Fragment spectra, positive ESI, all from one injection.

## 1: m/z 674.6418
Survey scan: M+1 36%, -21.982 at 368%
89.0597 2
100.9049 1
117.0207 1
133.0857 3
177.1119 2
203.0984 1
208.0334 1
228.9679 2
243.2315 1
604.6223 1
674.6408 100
Probably Cer 42:0;O2, C42H85NO3, as [M+Na]+. Another ion of the same compound would help confirm this. Elutes at 9.5 min. Collision energy 23.
Peak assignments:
243.2315 = C15H31O2+
674.6408 = precursor

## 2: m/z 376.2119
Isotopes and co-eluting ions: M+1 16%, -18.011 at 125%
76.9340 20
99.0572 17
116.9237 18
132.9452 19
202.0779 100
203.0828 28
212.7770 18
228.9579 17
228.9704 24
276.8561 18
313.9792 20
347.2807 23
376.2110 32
Best ion formula, uncertain: C21H30NO5+. A better scan would help confirm this. Much of the strong signal is not assigned to this ion. Elutes at 9.5 min. Collision energy 23.

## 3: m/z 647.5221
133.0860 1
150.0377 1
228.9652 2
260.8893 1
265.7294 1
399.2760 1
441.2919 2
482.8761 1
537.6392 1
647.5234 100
The ion is C38H72NaO6+. Another ion of the same compound would help confirm this. The spectrum may be mixed. Elutes at 9.7 min. Collision energy 23.

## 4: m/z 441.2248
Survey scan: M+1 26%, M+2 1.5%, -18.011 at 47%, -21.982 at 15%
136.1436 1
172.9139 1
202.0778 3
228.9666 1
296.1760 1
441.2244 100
Best ion formula, uncertain: C24H34NaO6+. Elutes at 9.8 min. Collision energy 23.
Peak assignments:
202.0778 = C16H10+•
296.1760 = C20H24O2+•
441.2244 = precursor
Chance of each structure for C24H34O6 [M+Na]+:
COCC(Cc1ccc(OC)c(OC)c1)C(COC)Cc1ccc(OC)c(OC)c1: 36%
something else: 64%

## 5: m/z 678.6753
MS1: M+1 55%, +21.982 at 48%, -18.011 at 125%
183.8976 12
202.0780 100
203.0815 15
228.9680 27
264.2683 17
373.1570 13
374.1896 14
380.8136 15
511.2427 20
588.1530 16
Best ion formula, uncertain: C44H88NO3+. Elutes at 9.8 min. Collision energy 23.

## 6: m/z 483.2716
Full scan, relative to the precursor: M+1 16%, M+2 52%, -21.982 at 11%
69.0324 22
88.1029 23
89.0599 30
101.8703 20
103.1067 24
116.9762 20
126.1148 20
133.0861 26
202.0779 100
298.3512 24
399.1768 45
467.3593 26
Formula: undetermined. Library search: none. Elutes at 9.5 min. Collision energy 23.

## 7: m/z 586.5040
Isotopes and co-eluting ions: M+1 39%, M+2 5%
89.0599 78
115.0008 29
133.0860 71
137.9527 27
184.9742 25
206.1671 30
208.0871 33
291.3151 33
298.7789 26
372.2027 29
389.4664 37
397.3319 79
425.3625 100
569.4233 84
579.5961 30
C34H68NO6+; most likely C34H64O6 as [M+NH4]+. No structure assigned. Elutes at 9.6 min. Collision energy 23.
Peak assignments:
206.1671 = C14H22O+•
397.3319 = C24H45O4+ loss of C10H23NO2
425.3625 = C26H49O4+ loss of C8H19NO2

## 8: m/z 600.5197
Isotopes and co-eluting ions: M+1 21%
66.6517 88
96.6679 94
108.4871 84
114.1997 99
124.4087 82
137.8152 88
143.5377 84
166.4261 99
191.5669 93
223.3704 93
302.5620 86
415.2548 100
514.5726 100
Best ion formula, uncertain: C35H70NO6+. A better scan would help confirm this. Much of the strong signal is not assigned to this ion. Elutes at 9.6 min. Collision energy 23.

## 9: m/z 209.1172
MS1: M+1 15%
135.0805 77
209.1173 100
C12H17O3+; most likely C12H16O3 as [M+H]+. No structure assigned. Elutes at 9.6 min. Collision energy 23.
Peak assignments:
135.0805 = C9H11O+ loss of C3H6O2
209.1173 = precursor

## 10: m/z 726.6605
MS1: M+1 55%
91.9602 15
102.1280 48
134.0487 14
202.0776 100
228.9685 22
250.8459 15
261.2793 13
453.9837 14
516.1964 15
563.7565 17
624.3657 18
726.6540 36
Best ion formula, uncertain: C44H88NO6+. A better scan would help confirm this. Elutes at 9.5 min. Collision energy 23.

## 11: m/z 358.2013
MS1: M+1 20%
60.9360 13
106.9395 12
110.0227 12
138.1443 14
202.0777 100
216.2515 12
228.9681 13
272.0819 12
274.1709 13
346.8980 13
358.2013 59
The ion is C21H28NO4+. A better scan would help confirm this. Elutes at 9.8 min. Collision energy 23.

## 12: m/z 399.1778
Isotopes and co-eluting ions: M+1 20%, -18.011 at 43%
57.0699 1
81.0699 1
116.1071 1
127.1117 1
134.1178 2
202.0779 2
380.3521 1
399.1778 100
Formula: undetermined. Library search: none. Elutes at 9.8 min. Collision energy 23.

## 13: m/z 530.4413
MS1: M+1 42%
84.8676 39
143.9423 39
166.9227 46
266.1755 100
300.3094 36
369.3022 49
Best ion formula, uncertain: C30H60NO6+. A better scan would help confirm this. Elutes at 9.4 min. Collision energy 23.

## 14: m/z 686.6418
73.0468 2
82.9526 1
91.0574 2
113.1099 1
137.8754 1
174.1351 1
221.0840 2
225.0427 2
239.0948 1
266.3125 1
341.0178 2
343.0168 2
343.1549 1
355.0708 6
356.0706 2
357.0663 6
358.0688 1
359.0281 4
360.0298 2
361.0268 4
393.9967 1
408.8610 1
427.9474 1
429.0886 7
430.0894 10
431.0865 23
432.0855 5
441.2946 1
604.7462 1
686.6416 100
Best ion formula, uncertain: C43H85NNaO3+. Another ion of the same compound would help confirm this. The spectrum may be mixed. Elutes at 9.5 min. Collision energy 23.

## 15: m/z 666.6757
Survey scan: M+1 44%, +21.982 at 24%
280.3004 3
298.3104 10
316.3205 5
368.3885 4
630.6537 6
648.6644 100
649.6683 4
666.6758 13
A weak lead: Cer 43:0;O2, C43H87NO3, [M+H]+. Elutes at 9.7 min. Collision energy 23.
Peak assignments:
298.3104 = C19H40NO+
316.3205 = C19H42NO2+
630.6537 = C43H84NO+ loss of 2 H2O
648.6644 = C43H86NO2+ loss of H2O
666.6758 = precursor

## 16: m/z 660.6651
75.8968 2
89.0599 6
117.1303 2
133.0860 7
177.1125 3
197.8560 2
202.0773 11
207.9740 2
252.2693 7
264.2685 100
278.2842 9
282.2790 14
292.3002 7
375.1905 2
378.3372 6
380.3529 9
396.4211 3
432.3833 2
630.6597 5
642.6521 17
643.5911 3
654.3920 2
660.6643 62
A weak lead: Cer 44:1;O2, C44H87NO3, [M+H-H2O]+. The spectrum may be mixed. Elutes at 9.8 min. Collision energy 23.
Peak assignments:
252.2693 = C17H34N+
264.2685 = C18H34N+
278.2842 = C19H36N+
282.2790 = C18H36NO+
292.3002 = C20H38N+
378.3372 = C24H44NO2+
380.3529 = C24H46NO2+
660.6643 = precursor

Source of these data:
Organism or sample type: Homo sapiens
MS platform: Thermo Orbitrap Exploris 240
Treatment: mock infection
Time: 24 hours post infection
Strain: HFF-hTERT fibroblasts
Material: cultured fibroblast cells
This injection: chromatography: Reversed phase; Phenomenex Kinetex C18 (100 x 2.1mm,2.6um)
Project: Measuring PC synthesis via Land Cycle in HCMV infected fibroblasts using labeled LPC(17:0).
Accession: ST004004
